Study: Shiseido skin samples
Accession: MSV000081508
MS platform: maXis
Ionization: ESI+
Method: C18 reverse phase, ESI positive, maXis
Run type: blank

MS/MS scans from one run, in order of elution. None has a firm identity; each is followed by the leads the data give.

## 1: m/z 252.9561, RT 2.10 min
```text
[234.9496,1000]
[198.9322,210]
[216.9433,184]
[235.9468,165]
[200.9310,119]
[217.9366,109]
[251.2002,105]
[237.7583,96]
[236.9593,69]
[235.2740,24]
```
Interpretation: Likely inorganic or metal-containing ion. Estimated probability 0.80.

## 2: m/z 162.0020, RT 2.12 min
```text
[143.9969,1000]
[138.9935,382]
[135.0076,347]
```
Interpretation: Likely inorganic or metal-containing ion. This scan alone may not settle the call. Estimated probability 0.76.

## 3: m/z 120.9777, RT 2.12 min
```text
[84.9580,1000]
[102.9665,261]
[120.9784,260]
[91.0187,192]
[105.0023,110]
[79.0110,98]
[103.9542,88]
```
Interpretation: Likely inorganic or metal-containing ion. Estimated probability 0.80.

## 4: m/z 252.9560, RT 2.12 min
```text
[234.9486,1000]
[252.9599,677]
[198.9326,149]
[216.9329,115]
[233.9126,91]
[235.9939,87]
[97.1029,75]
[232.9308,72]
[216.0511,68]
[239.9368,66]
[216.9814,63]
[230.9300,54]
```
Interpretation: Likely inorganic or metal-containing ion. Estimated probability 0.80.

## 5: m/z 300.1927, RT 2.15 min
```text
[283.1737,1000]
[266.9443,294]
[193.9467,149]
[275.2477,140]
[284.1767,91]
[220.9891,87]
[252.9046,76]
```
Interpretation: Best ion formula, uncertain: C19H26NO2+. This scan alone may not settle the call. Much of the strong signal is not assigned to this ion.

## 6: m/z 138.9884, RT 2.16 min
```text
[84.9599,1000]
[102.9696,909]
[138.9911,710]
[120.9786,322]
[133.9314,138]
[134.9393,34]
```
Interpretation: Likely inorganic or metal-containing ion. Estimated probability 0.80.

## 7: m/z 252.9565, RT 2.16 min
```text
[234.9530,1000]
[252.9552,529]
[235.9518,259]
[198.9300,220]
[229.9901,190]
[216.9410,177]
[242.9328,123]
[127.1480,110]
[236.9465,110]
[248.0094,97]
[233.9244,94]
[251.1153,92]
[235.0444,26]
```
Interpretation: Likely inorganic or metal-containing ion. Estimated probability 0.80.

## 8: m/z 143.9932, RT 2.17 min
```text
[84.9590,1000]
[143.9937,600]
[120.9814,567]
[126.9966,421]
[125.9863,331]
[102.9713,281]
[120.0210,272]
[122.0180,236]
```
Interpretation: Likely inorganic or metal-containing ion. Estimated probability 0.80.

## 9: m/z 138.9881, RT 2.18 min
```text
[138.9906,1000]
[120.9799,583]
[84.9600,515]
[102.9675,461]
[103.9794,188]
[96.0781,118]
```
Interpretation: Likely inorganic or metal-containing ion. This scan alone may not settle the call. Estimated probability 0.77.

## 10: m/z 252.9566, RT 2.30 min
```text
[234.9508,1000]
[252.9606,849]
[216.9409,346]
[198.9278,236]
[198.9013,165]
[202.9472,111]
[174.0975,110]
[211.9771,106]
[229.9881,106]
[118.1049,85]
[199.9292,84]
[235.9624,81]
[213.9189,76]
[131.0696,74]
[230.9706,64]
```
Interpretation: Likely inorganic or metal-containing ion. Estimated probability 0.80.

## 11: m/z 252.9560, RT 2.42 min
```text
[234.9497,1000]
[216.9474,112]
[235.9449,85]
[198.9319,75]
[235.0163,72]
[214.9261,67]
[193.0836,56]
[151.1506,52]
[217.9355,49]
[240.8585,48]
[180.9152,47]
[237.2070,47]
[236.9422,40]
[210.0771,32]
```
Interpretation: Likely inorganic or metal-containing ion. Estimated probability 0.80.

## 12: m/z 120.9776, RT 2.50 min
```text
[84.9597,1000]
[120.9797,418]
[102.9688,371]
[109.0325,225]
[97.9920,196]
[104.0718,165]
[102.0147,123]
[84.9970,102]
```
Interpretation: Likely inorganic or metal-containing ion. This scan alone may not settle the call. Estimated probability 0.73.

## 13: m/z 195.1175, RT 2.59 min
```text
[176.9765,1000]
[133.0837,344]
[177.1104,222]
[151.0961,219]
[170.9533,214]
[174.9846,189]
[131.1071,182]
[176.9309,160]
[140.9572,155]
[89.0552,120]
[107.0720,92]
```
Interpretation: Best ion formula, uncertain: C15H15+. Possibly formed in the source.

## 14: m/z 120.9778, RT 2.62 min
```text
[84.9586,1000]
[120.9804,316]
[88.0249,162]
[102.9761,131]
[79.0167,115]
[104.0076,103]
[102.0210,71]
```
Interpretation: Likely inorganic or metal-containing ion. Estimated probability 0.80.

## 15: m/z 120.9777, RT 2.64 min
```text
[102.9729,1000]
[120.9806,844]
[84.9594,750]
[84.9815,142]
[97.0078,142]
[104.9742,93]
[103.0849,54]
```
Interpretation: Likely inorganic or metal-containing ion. This scan alone may not settle the call. Estimated probability 0.75.

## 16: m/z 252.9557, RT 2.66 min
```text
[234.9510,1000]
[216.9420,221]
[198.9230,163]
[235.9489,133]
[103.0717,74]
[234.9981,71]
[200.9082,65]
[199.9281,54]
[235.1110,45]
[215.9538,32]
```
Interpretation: Likely inorganic or metal-containing ion. Estimated probability 0.80.
